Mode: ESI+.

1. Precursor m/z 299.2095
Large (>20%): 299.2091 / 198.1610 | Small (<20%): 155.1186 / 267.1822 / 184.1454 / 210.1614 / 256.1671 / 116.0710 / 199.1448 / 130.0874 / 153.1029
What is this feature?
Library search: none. Candidate ion formulas, none certain: C14H27N4O3+ 0.29. Small ions: 155.1186 C8H15N2O+, 116.0710 C5H10NO2+. Elutes at 157 s.

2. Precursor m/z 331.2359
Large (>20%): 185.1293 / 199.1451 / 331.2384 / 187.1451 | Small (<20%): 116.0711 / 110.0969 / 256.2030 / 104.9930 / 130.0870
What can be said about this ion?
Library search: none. Candidate ion formulas, none certain: C15H31N4O4+ 0.18. Small ions: 116.0711 C5H10NO2+, 110.0969 C7H12N+. Elutes at 158 s.

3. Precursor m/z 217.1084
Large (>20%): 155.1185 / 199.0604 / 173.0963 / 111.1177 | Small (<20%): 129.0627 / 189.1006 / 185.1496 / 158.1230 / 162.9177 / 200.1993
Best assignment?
Ion formula probably C10H17O5+. A better scan would help confirm this. Some main peaks are unassigned, so the spectrum may be mixed. Elutes at 180 s.

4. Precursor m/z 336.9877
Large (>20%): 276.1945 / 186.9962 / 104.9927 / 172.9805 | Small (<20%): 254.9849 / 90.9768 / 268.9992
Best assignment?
Reads as inorganic or metal-containing ion. A better scan would help confirm this. Elutes at 161 s.

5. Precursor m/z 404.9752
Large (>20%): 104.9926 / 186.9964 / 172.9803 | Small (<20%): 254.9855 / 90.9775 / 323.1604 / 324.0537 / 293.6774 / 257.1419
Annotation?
Likely salt cluster ion: C8H9O8F3Na5+. Elutes at 166 s.

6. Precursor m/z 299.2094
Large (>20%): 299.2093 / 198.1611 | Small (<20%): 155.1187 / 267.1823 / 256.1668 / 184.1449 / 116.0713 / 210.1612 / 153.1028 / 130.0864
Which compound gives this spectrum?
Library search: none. Candidate ion formulas, none certain: C14H27N4O3+ 0.54. If right, neutral C14H26N4O3, [M+H]+. Assuming C14H27N4O3+: main product ions: 267.1823 C13H23N4O2+, 256.1668 C12H22N3O3+, 210.1612 C11H20N3O+, 198.1611 C10H20N3O+, 184.1449 C9H18N3O+, 155.1187 C8H15N2O+, 153.1028 C8H13N2O+, 116.0713 C5H10NO2+. Elutes at 169 s.

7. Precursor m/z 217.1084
Large (>20%): 217.1077 [C10H17O5+ (precursor)] / 155.0712 [C8H11O3+ loss of C2H6O2] | Small (<20%): 173.0816 [C8H13O4+ loss of C2H4O] / 111.0454 [C6H7O2+] / 199.0983 [C10H15O4+ loss of H2O] / 116.0222 / 190.1828 / 101.0074
Identity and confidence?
[M+H]+ of C10H16O5; best candidate, uncertain: Lactone G (AA-DEG), O=C1CCCCC(=O)OCCOCCO1. A better scan would help confirm this. Elutes at 180 s.
Chance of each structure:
- Lactone G (AA-DEG), O=C1CCCCC(=O)OCCOCCO1 as [M+H]+ 0.60
- bis(2-hydroxyethyl) hexanedioate, O=C(CCCCC(=O)OCCO)OCCO as [M+H-H2O]+ 0.06
- 6-[2-(2-hydroxyethoxy)ethoxy]-6-oxohexanoic acid, O=C(O)CCCCC(=O)OCCOCCO as [M+H-H2O]+ 0.05
- not listed 0.29

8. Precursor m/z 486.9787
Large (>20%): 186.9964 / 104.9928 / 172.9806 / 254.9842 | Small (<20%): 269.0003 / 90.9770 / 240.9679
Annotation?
Likely salt cluster ion: C10H12O10F3Na6+. Elutes at 164 s.

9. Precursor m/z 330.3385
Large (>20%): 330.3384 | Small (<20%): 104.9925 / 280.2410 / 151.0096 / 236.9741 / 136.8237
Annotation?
Ion formula probably C20H44NO2+. Elutes at 177 s.

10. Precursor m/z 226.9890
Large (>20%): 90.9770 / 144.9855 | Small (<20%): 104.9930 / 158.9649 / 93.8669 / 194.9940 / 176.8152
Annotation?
Reads as inorganic or metal-containing ion. Elutes at 165 s.

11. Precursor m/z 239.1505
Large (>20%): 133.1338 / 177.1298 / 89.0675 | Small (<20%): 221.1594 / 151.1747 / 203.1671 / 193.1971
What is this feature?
Ion formula probably C10H23O6+. A better scan would help confirm this. Some main peaks are unassigned, so the spectrum may be mixed. Elutes at 155 s.

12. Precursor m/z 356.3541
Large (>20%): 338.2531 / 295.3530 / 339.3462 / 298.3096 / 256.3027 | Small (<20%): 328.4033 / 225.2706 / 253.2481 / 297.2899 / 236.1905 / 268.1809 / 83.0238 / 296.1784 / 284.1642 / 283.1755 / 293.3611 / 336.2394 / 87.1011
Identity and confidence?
Ion formula probably C22H46NO2+. Some main peaks are unassigned, so the spectrum may be mixed. Elutes at 185 s.

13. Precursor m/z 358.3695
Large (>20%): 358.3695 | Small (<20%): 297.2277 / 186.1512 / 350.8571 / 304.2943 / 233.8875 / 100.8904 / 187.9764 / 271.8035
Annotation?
Ion formula probably C22H48NO2+. Elutes at 182 s.

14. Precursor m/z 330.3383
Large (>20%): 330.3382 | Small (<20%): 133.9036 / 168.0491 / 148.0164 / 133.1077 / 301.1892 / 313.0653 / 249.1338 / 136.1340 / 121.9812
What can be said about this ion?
Ion formula probably C20H44NO2+. Elutes at 187 s.

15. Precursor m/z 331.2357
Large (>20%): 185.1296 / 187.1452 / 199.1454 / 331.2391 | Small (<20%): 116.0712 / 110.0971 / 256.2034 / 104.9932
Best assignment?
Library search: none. Candidate ion formulas, none certain: C15H31N4O4+ 0.62. If right, neutral C15H30N4O4, [M+H]+. Assuming C15H31N4O4+: assigned ions: 199.1454 C10H19N2O2+, 187.1452 C9H19N2O2+, 185.1296 C9H17N2O2+, 116.0712 C5H10NO2+, 110.0971 C7H12N+. Elutes at 169 s.

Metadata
Source: Homo sapiens
Instrument: LTQ Orbitrap Velos
Material: cells
Strain: HEK293T
Time: 48 h
Treatment: viral protein NSP12 plasmid
Project: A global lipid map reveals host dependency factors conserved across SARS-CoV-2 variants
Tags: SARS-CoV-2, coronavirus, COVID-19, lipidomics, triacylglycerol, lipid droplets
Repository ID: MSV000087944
